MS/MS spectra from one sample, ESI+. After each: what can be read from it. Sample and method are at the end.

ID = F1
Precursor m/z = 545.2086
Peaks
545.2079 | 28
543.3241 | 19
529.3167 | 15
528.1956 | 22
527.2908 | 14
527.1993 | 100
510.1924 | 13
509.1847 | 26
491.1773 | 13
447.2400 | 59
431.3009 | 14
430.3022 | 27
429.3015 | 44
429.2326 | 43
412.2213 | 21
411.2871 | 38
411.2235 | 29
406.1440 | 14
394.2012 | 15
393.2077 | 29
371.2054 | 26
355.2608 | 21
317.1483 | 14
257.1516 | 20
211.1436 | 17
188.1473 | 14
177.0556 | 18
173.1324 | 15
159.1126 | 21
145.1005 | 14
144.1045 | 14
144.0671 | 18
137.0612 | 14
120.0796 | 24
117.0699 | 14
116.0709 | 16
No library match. Formula: undetermined. Neutral losses: H2O to 527.1993, 2 H2O to 509.1847, 3 H2O to 491.1773. By mass alone: 173.1324 C13H17+, 145.1005 C11H13+, 117.0699 C9H9+, 116.0709 C5H10NO2+. Elutes at 281 s.

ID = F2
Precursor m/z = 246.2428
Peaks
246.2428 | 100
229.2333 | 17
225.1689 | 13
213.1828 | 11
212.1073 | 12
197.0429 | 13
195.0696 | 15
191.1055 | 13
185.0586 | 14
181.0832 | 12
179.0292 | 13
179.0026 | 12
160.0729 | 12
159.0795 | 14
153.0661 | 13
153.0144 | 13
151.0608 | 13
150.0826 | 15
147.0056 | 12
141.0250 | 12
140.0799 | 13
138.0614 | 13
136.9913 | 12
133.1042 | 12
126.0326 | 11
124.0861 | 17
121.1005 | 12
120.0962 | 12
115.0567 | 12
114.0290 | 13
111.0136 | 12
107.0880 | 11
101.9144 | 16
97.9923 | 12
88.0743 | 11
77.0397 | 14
Ion formula probably C14H32NO2+. Some main peaks are unassigned, so the spectrum may be mixed. Elutes at 275 s.

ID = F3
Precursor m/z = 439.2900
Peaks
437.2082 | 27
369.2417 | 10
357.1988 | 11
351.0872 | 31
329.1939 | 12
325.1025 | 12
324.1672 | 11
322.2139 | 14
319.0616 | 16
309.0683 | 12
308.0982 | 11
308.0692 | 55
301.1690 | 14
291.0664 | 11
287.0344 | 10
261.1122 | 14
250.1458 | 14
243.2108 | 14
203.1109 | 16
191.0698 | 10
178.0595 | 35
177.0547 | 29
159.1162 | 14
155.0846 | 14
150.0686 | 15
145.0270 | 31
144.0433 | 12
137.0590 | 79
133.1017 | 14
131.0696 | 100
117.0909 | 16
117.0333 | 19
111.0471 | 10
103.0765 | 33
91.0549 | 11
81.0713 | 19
Ion formula probably C21H43O9+. This ion alone may not settle the call. Elutes at 280 s.

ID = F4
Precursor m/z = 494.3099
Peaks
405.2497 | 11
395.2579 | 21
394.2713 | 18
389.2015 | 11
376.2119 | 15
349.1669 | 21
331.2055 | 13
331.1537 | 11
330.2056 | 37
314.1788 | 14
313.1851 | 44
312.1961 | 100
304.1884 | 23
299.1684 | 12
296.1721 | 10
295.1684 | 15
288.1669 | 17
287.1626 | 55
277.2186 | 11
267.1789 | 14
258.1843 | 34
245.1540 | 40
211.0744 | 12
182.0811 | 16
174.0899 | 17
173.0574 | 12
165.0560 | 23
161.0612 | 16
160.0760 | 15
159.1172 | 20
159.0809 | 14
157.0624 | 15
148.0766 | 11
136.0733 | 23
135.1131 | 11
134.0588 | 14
Ion formula probably C27H44NO7+. This scan alone may not settle the call. Confidence 0.65. Elutes at 274 s.
Peak formulas, by exact mass: 148.0766 C9H10NO+ | 159.0809 C11H11O+ | 159.1172 C12H15+ | 160.0760 C10H10NO+ | 182.0811 C9H12NO3+ | 211.0744 C14H11O2+ | 245.1540 C16H21O2+ | 258.1843 C17H24NO+ | 267.1789 C12H27O6+ | 287.1626 C18H23O3+ | 296.1721 C12H26NO7+ (loss of C15H18) | 330.2056 C20H28NO3+ (loss of C7H16O4) | 331.2055 C24H27O+ (loss of C3H17NO6) | 376.2119 C21H30NO5+ (loss of C6H14O2) | 395.2579 C26H35O3+ (loss of CH9NO4) | 405.2497 C23H35NO5+•

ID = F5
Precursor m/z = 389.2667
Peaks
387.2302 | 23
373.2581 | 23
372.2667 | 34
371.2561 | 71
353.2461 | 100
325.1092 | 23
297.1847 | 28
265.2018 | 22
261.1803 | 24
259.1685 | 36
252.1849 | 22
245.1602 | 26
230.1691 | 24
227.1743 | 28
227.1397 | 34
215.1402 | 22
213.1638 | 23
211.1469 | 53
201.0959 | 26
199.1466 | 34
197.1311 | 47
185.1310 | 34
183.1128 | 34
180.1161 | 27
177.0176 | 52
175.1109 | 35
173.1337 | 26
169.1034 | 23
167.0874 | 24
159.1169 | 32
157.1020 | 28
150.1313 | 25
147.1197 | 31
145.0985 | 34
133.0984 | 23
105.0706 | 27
Ion formula probably C24H37O4+. Elutes at 274 s.

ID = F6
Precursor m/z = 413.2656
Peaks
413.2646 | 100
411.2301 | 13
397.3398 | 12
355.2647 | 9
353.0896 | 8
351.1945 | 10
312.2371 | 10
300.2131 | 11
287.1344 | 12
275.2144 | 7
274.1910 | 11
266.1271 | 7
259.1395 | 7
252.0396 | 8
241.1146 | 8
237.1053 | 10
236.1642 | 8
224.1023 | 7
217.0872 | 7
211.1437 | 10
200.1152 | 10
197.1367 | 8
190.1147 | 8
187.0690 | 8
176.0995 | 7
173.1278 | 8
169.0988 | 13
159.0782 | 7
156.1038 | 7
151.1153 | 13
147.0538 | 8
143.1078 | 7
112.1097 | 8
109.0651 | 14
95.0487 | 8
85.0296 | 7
Ion formula probably C24H38NaO4+. This scan alone may not settle the call. Elutes at 276 s.

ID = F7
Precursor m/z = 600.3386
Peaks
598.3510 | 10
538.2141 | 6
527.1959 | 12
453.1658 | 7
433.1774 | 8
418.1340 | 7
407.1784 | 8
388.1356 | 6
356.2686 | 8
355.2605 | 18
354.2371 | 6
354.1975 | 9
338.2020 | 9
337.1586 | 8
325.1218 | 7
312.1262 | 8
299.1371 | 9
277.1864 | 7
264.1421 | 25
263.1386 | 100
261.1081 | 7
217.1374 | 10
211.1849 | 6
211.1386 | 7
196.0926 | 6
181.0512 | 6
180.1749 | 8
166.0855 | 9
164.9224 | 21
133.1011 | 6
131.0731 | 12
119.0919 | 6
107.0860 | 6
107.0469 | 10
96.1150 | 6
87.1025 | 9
Ion formula probably C31H46N5O7+. Confidence 0.53. Elutes at 277 s.
Peak formulas, by exact mass: 107.0860 C8H11+ | 131.0731 C9H9N+• | 133.1011 C10H13+ | 166.0855 C9H12NO2+ | 180.1749 C12H22N+ | 196.0926 C5H14N3O5+ | 211.1386 C6H19N4O4+ | 261.1081 C10H17N2O6+ | 263.1386 C14H19N2O3+ | 277.1864 C11H25N4O4+ | 325.1218 C23H17O2+ | 338.2020 C12H28N5O6+ | 354.1975 C12H28N5O7+ | 354.2371 C18H32N3O4+ | 355.2605 C19H35N2O4+ | 356.2686 C22H34N3O+ | 407.1784 C20H27N2O7+ (loss of C11H19N3) | 418.1340 C18H20N5O7+ (loss of C13H26)

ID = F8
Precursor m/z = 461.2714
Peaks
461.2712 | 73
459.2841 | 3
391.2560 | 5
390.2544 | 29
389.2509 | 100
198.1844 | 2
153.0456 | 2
Likely formula C21H42O9 ([M+Na]+, ion C21H42NaO9+). Confidence 0.76. Elutes at 276 s.
Ranked candidates for C21H42O9 [M+Na]+: CC(O)COC(C)COC(C)COC(C)COC(C)COC(C)COCCC(=O)O (24%) | CC(O)COC(C)COC(C)COC(C)COC(C)COC(C)COC(C)C(=O)O (in silico) (11%) | not listed (65%)

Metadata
Species: Mus musculus
MS platform: maXis
Method: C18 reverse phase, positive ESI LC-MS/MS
Treatment: GOS in drinking water
Treatment stage: Treatment
Time: day of treatment: d4
Material: feces
Keywords: Metabolomics
